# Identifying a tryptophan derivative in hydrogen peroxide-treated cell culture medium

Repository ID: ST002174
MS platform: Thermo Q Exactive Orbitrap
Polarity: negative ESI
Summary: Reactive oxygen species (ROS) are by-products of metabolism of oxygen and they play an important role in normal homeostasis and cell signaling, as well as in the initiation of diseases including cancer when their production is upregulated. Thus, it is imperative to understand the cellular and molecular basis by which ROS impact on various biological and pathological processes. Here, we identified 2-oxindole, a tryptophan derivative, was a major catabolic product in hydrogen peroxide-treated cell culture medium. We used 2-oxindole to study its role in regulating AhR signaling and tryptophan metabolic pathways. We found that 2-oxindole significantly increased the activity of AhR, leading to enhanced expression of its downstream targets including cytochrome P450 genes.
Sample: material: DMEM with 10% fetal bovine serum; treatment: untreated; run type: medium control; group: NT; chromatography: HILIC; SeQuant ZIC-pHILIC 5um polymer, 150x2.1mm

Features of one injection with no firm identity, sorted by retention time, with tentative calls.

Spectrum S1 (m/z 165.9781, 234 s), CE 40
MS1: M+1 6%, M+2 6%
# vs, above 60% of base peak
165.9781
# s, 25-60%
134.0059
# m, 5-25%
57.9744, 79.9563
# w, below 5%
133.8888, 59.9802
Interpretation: Ion formula C7H4NS2-; adduct and structure open. A better scan would help confirm this.

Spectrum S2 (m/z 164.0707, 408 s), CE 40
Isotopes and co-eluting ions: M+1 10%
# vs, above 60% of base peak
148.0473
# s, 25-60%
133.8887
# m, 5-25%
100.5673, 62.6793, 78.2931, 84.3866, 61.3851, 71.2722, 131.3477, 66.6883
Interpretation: Ion formula C9H10NO2-; adduct and structure open. A better scan would help confirm this. Some main peaks are unassigned, so the spectrum may be mixed.

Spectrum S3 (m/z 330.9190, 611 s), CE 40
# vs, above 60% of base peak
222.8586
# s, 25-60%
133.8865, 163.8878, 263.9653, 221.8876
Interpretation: Reads as inorganic or metal-containing ion. (p = 0.65)

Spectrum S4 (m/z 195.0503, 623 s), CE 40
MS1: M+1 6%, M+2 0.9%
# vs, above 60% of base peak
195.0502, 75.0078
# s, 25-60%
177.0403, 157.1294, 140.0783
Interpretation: C6H11O7-; most likely C6H12O7 as [M-H]-. No structure assigned.

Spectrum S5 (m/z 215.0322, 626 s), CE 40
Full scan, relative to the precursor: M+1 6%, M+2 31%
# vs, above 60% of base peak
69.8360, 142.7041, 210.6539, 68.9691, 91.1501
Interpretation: Best ion formula, uncertain: C5H12O7P-. Another ion of the same compound would help confirm this. Some main peaks are unassigned, so the spectrum may be mixed.

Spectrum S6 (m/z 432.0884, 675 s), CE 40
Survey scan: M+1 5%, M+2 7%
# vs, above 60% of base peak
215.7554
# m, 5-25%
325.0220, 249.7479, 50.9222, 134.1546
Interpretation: Reads as inorganic or metal-containing ion. (p = 0.65)

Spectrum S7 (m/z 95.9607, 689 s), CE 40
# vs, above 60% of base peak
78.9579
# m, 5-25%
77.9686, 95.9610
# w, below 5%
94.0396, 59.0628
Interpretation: Reads as inorganic or metal-containing ion. (p = 0.65)

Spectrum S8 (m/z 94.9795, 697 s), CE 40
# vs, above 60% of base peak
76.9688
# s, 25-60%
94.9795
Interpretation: Reads as inorganic or metal-containing ion. (p = 0.65)

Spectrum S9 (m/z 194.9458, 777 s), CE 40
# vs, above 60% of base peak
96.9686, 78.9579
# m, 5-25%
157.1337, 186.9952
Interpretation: Reads as inorganic or metal-containing ion. (p = 0.80)

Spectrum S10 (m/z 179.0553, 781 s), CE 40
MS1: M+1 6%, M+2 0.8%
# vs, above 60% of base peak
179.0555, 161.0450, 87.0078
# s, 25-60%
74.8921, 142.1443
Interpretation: Best ion formula, uncertain: C6H11O6-.

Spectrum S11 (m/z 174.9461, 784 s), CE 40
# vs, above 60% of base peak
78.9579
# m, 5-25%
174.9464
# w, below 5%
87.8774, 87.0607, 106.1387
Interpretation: Reads as inorganic or metal-containing ion. (p = 0.65)

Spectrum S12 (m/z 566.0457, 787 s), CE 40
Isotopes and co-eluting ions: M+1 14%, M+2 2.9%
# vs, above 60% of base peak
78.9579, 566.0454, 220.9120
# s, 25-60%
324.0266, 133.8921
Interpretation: Reads as inorganic or metal-containing ion. (p = 0.65)

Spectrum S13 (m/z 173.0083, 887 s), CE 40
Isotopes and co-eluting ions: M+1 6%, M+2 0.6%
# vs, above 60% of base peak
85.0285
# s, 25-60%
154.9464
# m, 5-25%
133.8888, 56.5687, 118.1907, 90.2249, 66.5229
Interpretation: Best ion formula, uncertain: C6H5O6-. Some main peaks are unassigned, so the spectrum may be mixed.

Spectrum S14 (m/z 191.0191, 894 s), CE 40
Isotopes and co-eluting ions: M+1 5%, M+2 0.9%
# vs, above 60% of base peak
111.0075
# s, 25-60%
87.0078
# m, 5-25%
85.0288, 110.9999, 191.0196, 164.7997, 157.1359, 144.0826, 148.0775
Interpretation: Tentatively Citric acid, O=C(O)CC(O)(CC(=O)O)C(=O)O (C6H8O7, [M-H]-).

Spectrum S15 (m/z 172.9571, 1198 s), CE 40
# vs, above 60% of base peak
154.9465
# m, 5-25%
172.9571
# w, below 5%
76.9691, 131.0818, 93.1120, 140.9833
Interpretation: Reads as inorganic or metal-containing ion. (p = 0.65)
